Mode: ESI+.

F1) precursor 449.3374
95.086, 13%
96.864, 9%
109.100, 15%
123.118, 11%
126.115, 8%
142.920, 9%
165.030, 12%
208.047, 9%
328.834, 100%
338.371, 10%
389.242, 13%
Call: Best ion formula, uncertain: C26H45N2O4+. A better scan would help confirm this. RT = 674 s

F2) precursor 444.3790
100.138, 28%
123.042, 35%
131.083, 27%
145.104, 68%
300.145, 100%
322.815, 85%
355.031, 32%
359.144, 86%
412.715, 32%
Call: Likely siloxane background ion. A better scan would help confirm this. (p = 0.93). RT = 595 s

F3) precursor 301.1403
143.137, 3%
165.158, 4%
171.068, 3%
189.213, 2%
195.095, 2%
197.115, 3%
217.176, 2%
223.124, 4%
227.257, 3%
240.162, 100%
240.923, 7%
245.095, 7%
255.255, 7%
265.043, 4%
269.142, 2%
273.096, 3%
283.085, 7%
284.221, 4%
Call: Ion formula C16H22NaO4+; adduct and structure open. Another ion of the same compound would help confirm this. RT = 626 s

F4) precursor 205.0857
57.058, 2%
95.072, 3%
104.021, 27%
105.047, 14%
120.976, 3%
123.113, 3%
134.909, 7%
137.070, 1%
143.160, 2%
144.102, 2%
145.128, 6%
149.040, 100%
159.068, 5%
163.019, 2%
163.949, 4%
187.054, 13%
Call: Best ion formula, uncertain: C12H13O3+. A better scan would help confirm this. RT = 671 s

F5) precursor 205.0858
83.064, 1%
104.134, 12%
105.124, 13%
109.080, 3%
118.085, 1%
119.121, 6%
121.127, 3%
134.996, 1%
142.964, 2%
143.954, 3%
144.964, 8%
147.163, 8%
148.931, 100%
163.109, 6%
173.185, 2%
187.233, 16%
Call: Best ion formula, uncertain: C12H13O3+. A better scan would help confirm this. Some main peaks are unassigned, so the spectrum may be mixed. RT = 615 s

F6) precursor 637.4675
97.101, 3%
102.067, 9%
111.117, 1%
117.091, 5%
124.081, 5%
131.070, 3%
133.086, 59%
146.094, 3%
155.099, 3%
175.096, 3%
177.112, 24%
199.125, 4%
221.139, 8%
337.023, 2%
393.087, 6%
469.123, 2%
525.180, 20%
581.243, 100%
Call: Fragments with one fitting formula: 133.086 C6H13O3+, 117.091 C6H13O2+. Often a marker: 133.086 (polyethylene glycol unit); isomers are possible. RT = 621 s

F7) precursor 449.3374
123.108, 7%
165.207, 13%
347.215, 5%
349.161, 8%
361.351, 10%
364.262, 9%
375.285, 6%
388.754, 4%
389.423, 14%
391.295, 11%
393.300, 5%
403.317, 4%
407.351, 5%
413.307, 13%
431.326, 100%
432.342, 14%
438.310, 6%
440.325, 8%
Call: Best ion formula, uncertain: C26H45N2O4+. (p = 0.74). RT = 675 s.
Peak formulas, by exact mass: 431.326 C26H43N2O3+ | 393.300 C24H41O4+ | 391.295 C23H39N2O3+

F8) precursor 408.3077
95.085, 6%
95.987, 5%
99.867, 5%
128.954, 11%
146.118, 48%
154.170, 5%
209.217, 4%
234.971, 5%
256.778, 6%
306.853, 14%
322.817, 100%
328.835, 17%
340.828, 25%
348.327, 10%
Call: Fragments with one fitting formula: 146.118 C7H16NO2+, 95.085 C7H11+. RT = 622 s

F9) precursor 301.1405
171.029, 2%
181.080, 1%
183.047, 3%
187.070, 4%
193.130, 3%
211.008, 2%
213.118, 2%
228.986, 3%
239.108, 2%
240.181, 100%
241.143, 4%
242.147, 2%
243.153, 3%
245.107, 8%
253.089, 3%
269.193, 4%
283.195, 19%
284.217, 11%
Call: Best ion formula, uncertain: C16H22NaO4+. A better scan would help confirm this. RT = 648 s

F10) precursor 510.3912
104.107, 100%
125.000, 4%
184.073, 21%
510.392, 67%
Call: Probably LPC O-18:0, C26H56NO6P, as [M+H]+. (p = 0.76). RT = 602 s.
Peak formulas, by exact mass: 510.392 precursor | 184.073 C5H15NO4P+ | 104.107 C5H14NO+

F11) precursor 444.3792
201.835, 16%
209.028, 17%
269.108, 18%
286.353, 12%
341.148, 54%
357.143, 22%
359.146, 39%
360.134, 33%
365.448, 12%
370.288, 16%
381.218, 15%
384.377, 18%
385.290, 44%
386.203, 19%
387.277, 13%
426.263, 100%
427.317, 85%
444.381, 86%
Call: Likely siloxane background ion. A better scan would help confirm this. (p = 0.93). RT = 614 s

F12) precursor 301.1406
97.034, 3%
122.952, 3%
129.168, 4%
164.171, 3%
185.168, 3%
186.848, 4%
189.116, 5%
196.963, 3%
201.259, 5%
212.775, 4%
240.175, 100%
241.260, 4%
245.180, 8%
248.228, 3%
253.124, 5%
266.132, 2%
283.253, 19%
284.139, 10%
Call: Best ion formula, uncertain: C16H22NaO4+. A better scan would help confirm this. RT = 670 s

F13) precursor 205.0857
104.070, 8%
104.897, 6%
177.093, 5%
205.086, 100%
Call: Best ion formula, uncertain: C12H13O3+. A better scan would help confirm this. RT = 600 s

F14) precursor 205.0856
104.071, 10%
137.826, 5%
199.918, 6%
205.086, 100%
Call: Best ion formula, uncertain: C12H13O3+. RT = 626 s

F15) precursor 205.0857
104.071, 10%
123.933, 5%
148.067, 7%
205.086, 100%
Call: Best ion formula, uncertain: C12H13O3+. RT = 661 s

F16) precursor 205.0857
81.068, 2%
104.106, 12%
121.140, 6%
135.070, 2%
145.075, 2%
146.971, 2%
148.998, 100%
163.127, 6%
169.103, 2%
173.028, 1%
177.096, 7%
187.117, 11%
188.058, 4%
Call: Best ion formula, uncertain: C12H13O3+. A better scan would help confirm this. Some main peaks are unassigned, so the spectrum may be mixed. RT = 637 s

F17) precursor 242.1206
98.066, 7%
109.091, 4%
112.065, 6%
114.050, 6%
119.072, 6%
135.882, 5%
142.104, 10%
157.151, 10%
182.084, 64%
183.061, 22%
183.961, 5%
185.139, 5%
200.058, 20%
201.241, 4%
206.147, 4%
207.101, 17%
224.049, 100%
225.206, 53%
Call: Best ion formula, uncertain: C12H20NO2S+. A better scan would help confirm this. Some main peaks are unassigned, so the spectrum may be mixed. RT = 665 s

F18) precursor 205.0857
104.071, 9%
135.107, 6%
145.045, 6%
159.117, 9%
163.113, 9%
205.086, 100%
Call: Best ion formula, uncertain: C12H13O3+. A better scan would help confirm this. RT = 648 s

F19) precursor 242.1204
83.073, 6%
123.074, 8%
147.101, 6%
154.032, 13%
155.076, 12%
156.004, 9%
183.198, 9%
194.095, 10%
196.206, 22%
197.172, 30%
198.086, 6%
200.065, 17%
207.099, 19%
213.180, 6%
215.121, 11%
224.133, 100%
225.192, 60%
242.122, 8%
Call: Best ion formula, uncertain: C12H20NO2S+. A better scan would help confirm this. Some main peaks are unassigned, so the spectrum may be mixed. RT = 624 s

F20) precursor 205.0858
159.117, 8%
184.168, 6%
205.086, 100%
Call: Best ion formula, uncertain: C12H13O3+. A better scan would help confirm this. RT = 615 s

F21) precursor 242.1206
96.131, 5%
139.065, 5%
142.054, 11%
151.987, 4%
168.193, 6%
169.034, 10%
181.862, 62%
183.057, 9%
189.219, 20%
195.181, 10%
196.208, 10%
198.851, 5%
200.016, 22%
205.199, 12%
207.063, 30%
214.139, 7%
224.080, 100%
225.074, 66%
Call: Best ion formula, uncertain: C12H20NO2S+. A better scan would help confirm this. Some main peaks are unassigned, so the spectrum may be mixed. RT = 639 s

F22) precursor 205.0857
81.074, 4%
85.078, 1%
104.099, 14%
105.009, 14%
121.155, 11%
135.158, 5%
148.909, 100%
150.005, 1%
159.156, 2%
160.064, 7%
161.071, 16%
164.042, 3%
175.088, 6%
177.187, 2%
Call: Best ion formula, uncertain: C12H13O3+. A better scan would help confirm this. Some main peaks are unassigned, so the spectrum may be mixed. RT = 601 s

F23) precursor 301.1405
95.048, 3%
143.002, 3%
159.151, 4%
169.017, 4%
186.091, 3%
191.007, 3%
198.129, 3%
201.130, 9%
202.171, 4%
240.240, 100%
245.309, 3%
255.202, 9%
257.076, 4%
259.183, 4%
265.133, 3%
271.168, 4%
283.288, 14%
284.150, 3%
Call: Best ion formula, uncertain: C16H22NaO4+. A better scan would help confirm this. RT = 606 s

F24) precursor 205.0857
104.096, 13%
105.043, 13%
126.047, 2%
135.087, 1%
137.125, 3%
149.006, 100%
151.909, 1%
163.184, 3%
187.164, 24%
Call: Best ion formula, uncertain: C12H13O3+. A better scan would help confirm this. Some main peaks are unassigned, so the spectrum may be mixed. RT = 662 s

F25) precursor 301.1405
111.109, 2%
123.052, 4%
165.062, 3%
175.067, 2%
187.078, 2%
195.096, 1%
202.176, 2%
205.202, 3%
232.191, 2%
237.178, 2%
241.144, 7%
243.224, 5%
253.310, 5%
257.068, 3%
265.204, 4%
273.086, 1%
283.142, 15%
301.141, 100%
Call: Best ion formula, uncertain: C16H22NaO4+. A better scan would help confirm this. RT = 661 s

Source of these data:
Species: Homo sapiens
Mass spectrometer: LTQ Velos ETD
Study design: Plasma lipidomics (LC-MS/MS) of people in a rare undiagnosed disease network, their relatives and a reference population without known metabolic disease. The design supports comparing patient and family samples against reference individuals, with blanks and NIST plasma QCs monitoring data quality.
Method: LC-MS/MS lipidomics positive mode
Material: blood plasma
Clinical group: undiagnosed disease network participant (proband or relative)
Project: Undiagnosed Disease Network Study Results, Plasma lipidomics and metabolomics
